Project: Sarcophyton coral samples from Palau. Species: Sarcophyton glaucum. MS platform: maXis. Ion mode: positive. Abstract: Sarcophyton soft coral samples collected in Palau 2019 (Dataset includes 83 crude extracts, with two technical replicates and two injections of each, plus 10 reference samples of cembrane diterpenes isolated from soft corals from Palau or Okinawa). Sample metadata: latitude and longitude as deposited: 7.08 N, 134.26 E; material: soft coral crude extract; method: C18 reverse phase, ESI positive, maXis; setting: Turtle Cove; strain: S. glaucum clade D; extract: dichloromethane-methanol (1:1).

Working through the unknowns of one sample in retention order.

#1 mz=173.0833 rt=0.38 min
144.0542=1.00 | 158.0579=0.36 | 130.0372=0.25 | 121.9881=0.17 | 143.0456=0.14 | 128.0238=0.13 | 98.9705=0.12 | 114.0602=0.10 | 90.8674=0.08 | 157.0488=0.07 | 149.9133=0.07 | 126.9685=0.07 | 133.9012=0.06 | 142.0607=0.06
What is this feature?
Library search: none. Formula: undetermined.

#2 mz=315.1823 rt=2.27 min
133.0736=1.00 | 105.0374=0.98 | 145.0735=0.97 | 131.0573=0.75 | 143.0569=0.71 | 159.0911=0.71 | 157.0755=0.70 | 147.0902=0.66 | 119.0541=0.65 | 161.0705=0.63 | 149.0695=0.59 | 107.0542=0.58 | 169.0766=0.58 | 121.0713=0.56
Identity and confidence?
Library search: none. Formula: undetermined. By mass alone: 169.0766 C11H9N2+, 161.0705 C9H9N2O+, 157.0755 C10H9N2+.

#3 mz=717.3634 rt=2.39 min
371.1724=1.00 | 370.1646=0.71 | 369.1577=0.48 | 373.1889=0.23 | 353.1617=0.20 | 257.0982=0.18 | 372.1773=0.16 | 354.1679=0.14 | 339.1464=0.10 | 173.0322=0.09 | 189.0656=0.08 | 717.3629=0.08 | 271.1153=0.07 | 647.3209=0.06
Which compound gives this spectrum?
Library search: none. Formula candidates: C34H57N2O12S+, score 0.18.

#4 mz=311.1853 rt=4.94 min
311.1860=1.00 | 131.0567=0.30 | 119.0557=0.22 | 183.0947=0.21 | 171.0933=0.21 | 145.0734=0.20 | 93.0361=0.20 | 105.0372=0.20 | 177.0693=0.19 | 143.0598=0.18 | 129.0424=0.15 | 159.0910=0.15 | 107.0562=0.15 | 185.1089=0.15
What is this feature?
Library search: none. Formula: undetermined.

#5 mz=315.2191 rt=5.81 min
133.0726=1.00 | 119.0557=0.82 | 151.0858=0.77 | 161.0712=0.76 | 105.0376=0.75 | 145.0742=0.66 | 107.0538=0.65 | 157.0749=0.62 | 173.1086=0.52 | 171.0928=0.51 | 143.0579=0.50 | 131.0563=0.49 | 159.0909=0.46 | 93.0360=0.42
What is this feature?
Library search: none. Formula: undetermined.

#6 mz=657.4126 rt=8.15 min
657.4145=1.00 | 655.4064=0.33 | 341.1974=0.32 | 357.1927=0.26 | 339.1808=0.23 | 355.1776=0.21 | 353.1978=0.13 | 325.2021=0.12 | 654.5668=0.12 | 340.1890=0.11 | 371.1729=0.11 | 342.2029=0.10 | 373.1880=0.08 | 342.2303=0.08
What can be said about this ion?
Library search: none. Formula: undetermined.

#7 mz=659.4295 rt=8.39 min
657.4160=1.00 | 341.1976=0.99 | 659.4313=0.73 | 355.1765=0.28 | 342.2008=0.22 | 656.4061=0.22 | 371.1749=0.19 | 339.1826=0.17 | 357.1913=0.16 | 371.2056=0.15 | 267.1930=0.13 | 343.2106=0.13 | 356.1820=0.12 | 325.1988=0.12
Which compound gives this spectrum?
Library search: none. Formula: undetermined.

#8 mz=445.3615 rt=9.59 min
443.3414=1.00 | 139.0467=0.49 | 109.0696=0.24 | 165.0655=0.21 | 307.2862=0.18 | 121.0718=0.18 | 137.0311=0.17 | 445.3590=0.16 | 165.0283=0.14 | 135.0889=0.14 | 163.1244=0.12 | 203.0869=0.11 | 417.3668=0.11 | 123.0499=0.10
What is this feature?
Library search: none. Formula: undetermined. Precursor loses CO to 417.3668.

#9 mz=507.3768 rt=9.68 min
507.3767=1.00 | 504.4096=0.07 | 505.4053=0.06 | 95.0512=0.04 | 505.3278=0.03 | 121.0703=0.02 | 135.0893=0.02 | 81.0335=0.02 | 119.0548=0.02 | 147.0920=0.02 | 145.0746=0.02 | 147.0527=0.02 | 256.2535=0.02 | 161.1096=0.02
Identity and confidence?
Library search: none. Formula: undetermined. By mass alone: 81.0335 C5H5O+.

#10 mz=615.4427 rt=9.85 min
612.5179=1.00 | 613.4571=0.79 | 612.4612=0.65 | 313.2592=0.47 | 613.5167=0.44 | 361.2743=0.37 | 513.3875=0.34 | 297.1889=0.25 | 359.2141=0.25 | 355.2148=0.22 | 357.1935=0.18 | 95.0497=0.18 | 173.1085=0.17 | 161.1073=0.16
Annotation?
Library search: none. Formula: undetermined. By mass alone: 161.1073 C10H13N2+, 95.0497 C6H7O+.

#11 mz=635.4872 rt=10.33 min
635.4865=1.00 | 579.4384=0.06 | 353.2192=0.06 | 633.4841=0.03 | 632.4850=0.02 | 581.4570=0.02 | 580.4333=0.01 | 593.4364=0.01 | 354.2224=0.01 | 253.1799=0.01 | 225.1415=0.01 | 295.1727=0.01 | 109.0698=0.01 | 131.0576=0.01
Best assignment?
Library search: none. Formula: undetermined.

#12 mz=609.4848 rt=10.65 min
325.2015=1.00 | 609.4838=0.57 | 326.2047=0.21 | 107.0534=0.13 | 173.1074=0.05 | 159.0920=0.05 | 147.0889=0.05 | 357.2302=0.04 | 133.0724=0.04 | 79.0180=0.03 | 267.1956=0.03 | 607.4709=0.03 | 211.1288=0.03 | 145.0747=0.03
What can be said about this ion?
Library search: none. Formula: undetermined.

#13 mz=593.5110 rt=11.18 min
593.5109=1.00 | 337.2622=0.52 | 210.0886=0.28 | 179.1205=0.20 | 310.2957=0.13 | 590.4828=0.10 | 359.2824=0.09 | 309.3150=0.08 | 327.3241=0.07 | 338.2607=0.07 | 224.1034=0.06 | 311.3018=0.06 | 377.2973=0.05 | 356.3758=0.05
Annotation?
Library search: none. Formula: undetermined.

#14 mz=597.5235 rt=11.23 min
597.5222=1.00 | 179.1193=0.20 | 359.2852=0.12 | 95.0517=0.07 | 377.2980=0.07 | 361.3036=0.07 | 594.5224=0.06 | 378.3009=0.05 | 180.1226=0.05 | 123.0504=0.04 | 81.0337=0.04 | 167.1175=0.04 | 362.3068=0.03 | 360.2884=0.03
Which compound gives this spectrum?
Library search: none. Formula: undetermined. By mass alone: 167.1175 C9H15N2O+, 81.0337 C5H5O+.
